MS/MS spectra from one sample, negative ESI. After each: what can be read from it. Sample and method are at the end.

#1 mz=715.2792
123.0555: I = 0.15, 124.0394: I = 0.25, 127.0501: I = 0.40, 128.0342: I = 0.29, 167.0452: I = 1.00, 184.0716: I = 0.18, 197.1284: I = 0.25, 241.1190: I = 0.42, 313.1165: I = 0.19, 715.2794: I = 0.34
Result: Low-mass fragments fit 128.0342 C5H6NO3-. Retention 226 s. CE 40.

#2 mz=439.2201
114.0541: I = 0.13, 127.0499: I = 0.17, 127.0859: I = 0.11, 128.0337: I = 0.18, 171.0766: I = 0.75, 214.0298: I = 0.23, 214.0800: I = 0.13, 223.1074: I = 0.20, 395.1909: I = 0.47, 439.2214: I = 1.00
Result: Ranked ion formulas (unconfirmed): C20H31N4O7- (93% of fragment height). Retention 227 s. CE 40.

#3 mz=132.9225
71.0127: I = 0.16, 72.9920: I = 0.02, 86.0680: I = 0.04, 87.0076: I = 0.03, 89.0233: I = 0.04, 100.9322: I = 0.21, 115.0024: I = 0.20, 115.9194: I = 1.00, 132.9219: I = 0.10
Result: Unknown. Retention 226 s. CE 40.

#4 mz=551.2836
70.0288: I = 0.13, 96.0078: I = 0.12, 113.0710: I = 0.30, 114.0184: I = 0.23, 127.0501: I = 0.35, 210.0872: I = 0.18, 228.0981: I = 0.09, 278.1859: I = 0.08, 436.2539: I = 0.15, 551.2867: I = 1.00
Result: Low-mass fragments fit 114.0184 C4H4NO3-, 113.0710 C5H9N2O-, 70.0288 C3H4NO-. Ranked ion formulas (unconfirmed): C25H39N6O8- (97% of fragment height). Retention 226 s. CE 40.

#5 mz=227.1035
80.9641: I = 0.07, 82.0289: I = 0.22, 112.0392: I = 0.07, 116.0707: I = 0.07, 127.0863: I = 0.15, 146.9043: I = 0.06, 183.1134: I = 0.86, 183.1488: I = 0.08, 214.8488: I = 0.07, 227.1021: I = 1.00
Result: [M-H]- of C10H16N2O4; probably Pyroglutamylvaline, CC(C)C(NC(=O)C1CCC(=O)N1)C(=O)O or a near isomer. Likely class: Carboxylic acids and derivatives. (p = 0.74). Retention 227 s. CE 40.
Peak formulas, by exact mass: 82.0289 C4H4NO-; 112.0392 C5H6NO2-; 116.0707 C5H10NO2-; 127.0863 C6H11N2O-; 183.1134 C9H15N2O2-; 227.1021 C10H15N2O4- (precursor)
Structure candidates for C10H16N2O4 [M-H]-, most likely first: Pyroglutamylvaline, CC(C)C(NC(=O)C1CCC(=O)N1)C(=O)O 0.74; 2-[(5-oxopyrrolidine-2-carbonyl)amino]pentanoic acid, CCCC(NC(=O)C1CCC(=O)N1)C(=O)O 0.04; none of these 0.22

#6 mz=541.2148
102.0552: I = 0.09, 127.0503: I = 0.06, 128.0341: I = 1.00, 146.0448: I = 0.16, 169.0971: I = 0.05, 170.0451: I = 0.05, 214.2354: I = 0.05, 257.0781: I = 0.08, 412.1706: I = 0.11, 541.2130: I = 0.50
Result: Neutral losses: C5H7NO3 to 412.1706. Low-mass fragments fit 128.0341 C5H6NO3-, 102.0552 C4H8NO2-. Ranked ion formulas (unconfirmed): C35H29N2O4- (96% of fragment height). Retention 227 s. CE 40.

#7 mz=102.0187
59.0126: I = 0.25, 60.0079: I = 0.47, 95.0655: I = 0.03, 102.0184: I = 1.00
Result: Best ion formula, uncertain: C3H4NO3-. A better scan would help confirm this. (p = 0.81). Retention 227 s. CE 40.
Peak formulas, by exact mass: 59.0126 C2H3O2-; 60.0079 CH2NO2-; 102.0184 C3H4NO3- (precursor)

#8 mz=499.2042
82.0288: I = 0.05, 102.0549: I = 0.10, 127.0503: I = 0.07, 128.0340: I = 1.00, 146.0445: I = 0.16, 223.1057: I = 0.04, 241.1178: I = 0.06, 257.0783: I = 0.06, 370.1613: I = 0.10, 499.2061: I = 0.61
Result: Neutral losses: C5H7NO3 to 370.1613. Low-mass fragments fit 128.0340 C5H6NO3-, 102.0549 C4H8NO2-, 82.0288 C4H4NO-. Ranked ion formulas (unconfirmed): C26H31N2O8- (97% of fragment height); C21H31N4O10- (93% of fragment height). Retention 227 s. CE 40.

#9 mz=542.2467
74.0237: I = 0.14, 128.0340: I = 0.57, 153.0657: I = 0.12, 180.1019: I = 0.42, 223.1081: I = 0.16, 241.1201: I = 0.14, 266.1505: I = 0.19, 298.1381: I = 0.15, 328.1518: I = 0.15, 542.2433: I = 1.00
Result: Low-mass fragments fit 128.0340 C5H6NO3-, 74.0237 C2H4NO2-. Often a marker: 74.0237 (glycinate); isomers are possible. Retention 227 s. CE 40.

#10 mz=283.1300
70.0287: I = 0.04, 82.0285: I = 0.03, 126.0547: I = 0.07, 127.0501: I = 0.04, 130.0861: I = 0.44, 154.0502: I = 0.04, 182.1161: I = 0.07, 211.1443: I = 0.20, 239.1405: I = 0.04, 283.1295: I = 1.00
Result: Best ion formula, uncertain: C13H19N2O5-. (p = 0.51). Retention 228 s. CE 40.
Peak formulas, by exact mass: 70.0287 C3H4NO-; 82.0285 C4H4NO-; 126.0547 C6H8NO2-; 127.0501 C5H7N2O2-; 130.0861 C6H12NO2-; 154.0502 C7H8NO3-; 182.1161 C10H16NO2-; 211.1443 C11H19N2O2-; 283.1295 C13H19N2O5- (precursor)

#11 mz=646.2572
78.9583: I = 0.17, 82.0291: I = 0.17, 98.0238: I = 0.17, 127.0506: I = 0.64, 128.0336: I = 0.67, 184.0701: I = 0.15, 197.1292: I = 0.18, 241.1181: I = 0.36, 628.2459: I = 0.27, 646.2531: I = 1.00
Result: Neutral losses: H2O to 628.2459. Low-mass fragments fit 98.0238 C4H4NO2-, 82.0291 C4H4NO-. Ranked ion formulas (unconfirmed): C24H45N3O15P- (100% of fragment height). Retention 227 s. CE 40.

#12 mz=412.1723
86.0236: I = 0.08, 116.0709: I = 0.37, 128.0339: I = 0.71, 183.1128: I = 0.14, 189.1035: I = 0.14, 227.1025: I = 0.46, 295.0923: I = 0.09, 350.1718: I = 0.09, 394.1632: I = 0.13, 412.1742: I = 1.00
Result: Low-mass fragments fit 128.0339 C5H6NO3-, 116.0709 C5H10NO2-, 86.0236 C3H4NO2-. Retention 227 s. CE 40.

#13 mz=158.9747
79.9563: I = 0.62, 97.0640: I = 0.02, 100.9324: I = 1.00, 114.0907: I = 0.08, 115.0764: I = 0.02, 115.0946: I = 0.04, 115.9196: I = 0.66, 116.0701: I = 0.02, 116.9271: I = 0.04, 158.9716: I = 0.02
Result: Reads as inorganic or metal-containing ion. (p = 0.80) The spectrum may be mixed. Retention 226 s. CE 40.

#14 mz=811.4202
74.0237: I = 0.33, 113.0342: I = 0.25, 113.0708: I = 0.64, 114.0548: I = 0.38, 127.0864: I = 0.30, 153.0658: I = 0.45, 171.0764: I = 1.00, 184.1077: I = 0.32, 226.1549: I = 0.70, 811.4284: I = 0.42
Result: Low-mass fragments fit 114.0548 C5H8NO2-, 113.0708 C5H9N2O-, 113.0342 C4H5N2O2-, 74.0237 C2H4NO2-. Often a marker: 74.0237 (glycinate); isomers are possible. Retention 227 s. CE 40.

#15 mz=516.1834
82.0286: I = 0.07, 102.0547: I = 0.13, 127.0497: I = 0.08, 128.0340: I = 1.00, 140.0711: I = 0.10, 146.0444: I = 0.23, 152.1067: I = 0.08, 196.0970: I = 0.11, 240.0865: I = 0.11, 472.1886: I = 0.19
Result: Neutral losses: CO2 to 472.1886. Low-mass fragments fit 128.0340 C5H6NO3-, 102.0547 C4H8NO2-. Retention 227 s. CE 40.
